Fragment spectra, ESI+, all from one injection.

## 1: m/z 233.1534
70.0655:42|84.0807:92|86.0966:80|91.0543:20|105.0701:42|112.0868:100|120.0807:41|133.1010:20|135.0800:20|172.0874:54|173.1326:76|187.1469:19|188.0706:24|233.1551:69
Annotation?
Neutral losses: C2H4O2 to 173.1326. Low-mass fragments fit 173.1326 C13H17+, 133.1010 C10H13+, 112.0868 C5H10N3+, 105.0701 C8H9+, 91.0543 C7H7+, 86.0966 C5H12N+, 84.0807 C5H10N+, 70.0655 C4H8N+. Often a marker: 91.0543 (benzyl or tropylium), 86.0966 (leucine or isoleucine immonium), 84.0807 (lysine or pipecolate immonium); isomers are possible. Observed at 2.4 min.

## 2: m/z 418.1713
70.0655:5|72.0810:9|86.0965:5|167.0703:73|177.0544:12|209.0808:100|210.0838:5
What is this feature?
Ion formula probably C18H28NO10+. Confidence 0.76. Observed at 2.2 min.
Peaks: 167.0703: C9H11O3+; 177.0544: C10H9O3+; 209.0808: C11H13O4+

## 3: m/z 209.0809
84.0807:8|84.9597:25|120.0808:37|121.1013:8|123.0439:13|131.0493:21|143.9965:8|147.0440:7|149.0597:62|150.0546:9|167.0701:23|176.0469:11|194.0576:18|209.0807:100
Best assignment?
Neutral losses: C2H2O to 167.0701, C2H4O2 to 149.0597. Low-mass fragments fit 121.1013 C9H13+. Observed at 2.3 min.

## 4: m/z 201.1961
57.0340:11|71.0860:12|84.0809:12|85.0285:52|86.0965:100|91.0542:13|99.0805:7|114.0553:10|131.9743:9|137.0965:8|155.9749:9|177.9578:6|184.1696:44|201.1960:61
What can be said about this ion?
Ion C11H25N2O+, likely [M+H]+ of C11H24N2O; structure open. Confidence 0.85. Observed at 2.3 min.
Candidates for C11H24N2O [M+H]+, with the chance of each: N-(5-aminopentyl)hexanamide, CCCCCC(=O)NCCCCCN (in silico) (0.11); something else (0.89)
Peaks: 57.0340: C3H5O+; 71.0860: C5H11+; 84.0809: C5H10N+; 86.0965: C5H12N+; 91.0542: C7H7+; 99.0805: C6H11O+; 184.1696: C11H22NO+ (loss of NH3); 201.1960: precursor

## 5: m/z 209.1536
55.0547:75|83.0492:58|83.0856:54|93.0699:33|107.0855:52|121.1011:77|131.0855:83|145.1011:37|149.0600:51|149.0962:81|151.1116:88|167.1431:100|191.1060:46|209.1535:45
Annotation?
Neutral losses: C2H2O to 167.1431. Low-mass fragments fit 167.1431 C11H19O+, 151.1116 C10H15O+, 149.0962 C10H13O+, 121.1011 C9H13+, 107.0855 C8H11+, 93.0699 C7H9+, 83.0856 C6H11+, 83.0492 C5H7O+, 55.0547 C4H7+. Observed at 2.1 min.

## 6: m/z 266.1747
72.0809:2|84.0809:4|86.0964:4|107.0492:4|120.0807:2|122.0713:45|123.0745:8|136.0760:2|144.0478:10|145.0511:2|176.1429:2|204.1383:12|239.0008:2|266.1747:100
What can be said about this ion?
Ion formula probably C15H24NO3+. Observed at 2.3 min.

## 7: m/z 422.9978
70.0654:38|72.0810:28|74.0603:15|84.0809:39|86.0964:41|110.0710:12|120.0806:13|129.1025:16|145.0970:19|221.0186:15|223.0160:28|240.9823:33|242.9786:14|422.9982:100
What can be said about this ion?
Low-mass fragments fit 145.0970 C6H13N2O2+, 129.1025 C6H13N2O+, 120.0806 C8H10N+, 110.0710 C5H8N3+, 86.0964 C5H12N+, 84.0809 C5H10N+, 74.0603 C3H8NO+, 72.0810 C4H10N+, 70.0654 C4H8N+. Often a marker: 120.0806 (phenylalanine immonium), 110.0710 (histidine immonium), 86.0964 (leucine or isoleucine immonium); isomers are possible. Observed at 2.3 min.

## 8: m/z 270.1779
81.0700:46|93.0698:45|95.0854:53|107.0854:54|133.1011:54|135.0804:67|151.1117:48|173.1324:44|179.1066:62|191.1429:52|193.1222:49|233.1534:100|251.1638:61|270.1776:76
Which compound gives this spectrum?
Ion C15H25O4+, likely [M+H]+ of C15H24O4; structure open. The selected precursor is its M+1 isotope peak. Confidence 0.81. Observed at 2.3 min.

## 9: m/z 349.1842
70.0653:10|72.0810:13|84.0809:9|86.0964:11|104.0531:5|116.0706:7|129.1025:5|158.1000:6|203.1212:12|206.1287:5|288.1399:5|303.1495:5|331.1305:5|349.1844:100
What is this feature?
Low-mass fragments fit 129.1025 C6H13N2O+, 116.0706 C5H10NO2+, 86.0964 C5H12N+, 84.0809 C5H10N+, 72.0810 C4H10N+, 70.0653 C4H8N+. Often a marker: 86.0964 (leucine or isoleucine immonium), 84.0809 (lysine or pipecolate immonium), 70.0653 (proline immonium); isomers are possible. Observed at 2.2 min.

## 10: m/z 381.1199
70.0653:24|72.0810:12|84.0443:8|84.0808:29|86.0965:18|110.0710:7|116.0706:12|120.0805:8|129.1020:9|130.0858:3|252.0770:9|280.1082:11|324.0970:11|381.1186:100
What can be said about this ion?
Neutral losses: C5H7NO3 to 252.0770. Low-mass fragments fit 120.0805 C8H10N+, 116.0706 C5H10NO2+, 110.0710 C5H8N3+, 86.0965 C5H12N+, 84.0808 C5H10N+, 84.0443 C4H6NO+, 72.0810 C4H10N+, 70.0653 C4H8N+. Often a marker: 120.0805 (phenylalanine immonium), 110.0710 (histidine immonium), 86.0965 (leucine or isoleucine immonium); isomers are possible. Observed at 2.2 min.

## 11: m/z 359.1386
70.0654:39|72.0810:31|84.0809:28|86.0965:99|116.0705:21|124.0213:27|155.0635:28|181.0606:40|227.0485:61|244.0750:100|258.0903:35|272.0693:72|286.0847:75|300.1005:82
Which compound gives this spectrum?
Low-mass fragments fit 116.0705 C5H10NO2+, 86.0965 C5H12N+, 84.0809 C5H10N+, 72.0810 C4H10N+, 70.0654 C4H8N+. Often a marker: 86.0965 (leucine or isoleucine immonium), 84.0809 (lysine or pipecolate immonium), 70.0654 (proline immonium); isomers are possible. Ranked ion formulas (unconfirmed): C22H19N2O3+ (74% of fragment height). Observed at 2.2 min.

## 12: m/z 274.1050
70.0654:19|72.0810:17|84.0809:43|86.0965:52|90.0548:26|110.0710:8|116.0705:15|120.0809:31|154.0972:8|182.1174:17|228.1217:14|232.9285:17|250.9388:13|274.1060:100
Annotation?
Ion C13H17NNaO4+, likely [M+Na]+ of C13H17NO4; structure open. Class: Carboxylic acids and derivatives. This ion alone may not settle the call. Confidence 0.89. Observed at 2.1 min.
Peaks: 70.0654: C4H8N+; 72.0810: C4H10N+; 84.0809: C5H10N+; 86.0965: C5H12N+; 90.0548: C3H8NO2+; 116.0705: C5H10NO2+; 120.0809: C8H10N+; 182.1174: C10H16NO2+ (loss of C3HNaO2); 274.1060: precursor

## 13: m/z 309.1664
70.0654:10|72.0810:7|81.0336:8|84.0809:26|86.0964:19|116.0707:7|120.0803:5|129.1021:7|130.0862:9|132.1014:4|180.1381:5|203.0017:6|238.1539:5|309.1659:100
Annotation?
Ranked ion formulas (unconfirmed): C13H21N6O3+ (80% of fragment height); C13H29N2O2S2+ (72% of fragment height); C12H25N2O7+ (72% of fragment height). Under C13H21N6O3+: peaks explained: 132.1014 C6H14NO2+, 130.0862 C6H12NO2+, 129.1021 C6H13N2O+, 120.0803 C8H10N+, 116.0707 C5H10NO2+, 86.0964 C5H12N+, 84.0809 C5H10N+, 81.0336 C5H5O+, 72.0810 C4H10N+, 70.0654 C4H8N+. Observed at 2.3 min.

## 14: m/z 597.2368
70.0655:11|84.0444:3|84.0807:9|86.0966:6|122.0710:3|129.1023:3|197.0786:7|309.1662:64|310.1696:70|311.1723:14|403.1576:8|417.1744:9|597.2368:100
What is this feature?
Ion formula probably C30H37N4O7S+. Confidence 0.56. Observed at 2.3 min.
Peaks: 70.0655: C4H8N+; 84.0444: C4H6NO+; 84.0807: C5H10N+; 86.0966: C5H12N+; 122.0710: C6H8N3+; 129.1023: C6H13N2O+; 197.0786: C8H11N3O3+•; 310.1696: C13H28NO5S+; 417.1744: C24H25N4OS+; 597.2368: precursor

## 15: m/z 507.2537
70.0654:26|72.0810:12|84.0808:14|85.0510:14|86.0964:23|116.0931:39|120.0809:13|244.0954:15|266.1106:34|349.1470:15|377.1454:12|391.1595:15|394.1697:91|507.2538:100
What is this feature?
Ion C21H36N6NaO7+, likely [M+Na]+ of C21H36N6O7; structure open. Class: Polypeptides. This ion alone may not settle the call. Confidence 0.89. Observed at 2.3 min.
Peaks: 70.0654: C4H8N+; 72.0810: C4H10N+; 84.0808: C5H10N+; 86.0964: C5H12N+; 120.0809: C8H10N+; 394.1697: C15H25N5NaO6+; 507.2538: precursor

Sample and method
Species: Homo sapiens
Mass spectrometer: Q Exactive
Method: C18 RP UHPLC positive, Q Exactive
Material: stool
Treatment: stored dry (no buffer)
Title: Neurogerm Core buffer-stored samples.
Accession: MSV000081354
